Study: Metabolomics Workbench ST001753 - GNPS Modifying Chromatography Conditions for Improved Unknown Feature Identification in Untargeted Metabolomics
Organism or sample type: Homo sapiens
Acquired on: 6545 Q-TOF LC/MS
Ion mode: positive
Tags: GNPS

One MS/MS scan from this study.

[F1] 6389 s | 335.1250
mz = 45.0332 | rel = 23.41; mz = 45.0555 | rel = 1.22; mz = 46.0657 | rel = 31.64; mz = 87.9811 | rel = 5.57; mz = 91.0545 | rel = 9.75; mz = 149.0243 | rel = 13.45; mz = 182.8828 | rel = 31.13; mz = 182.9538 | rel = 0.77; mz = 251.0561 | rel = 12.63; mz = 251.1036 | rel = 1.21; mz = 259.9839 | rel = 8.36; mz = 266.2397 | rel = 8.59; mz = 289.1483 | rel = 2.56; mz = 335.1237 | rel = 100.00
By mass alone: 91.0545 C7H7+, 46.0657 C2H8N+, 45.0332 C2H5O+. Commonly read as 91.0545 (benzyl or tropylium), though other structures fit. No confident formula. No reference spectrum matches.
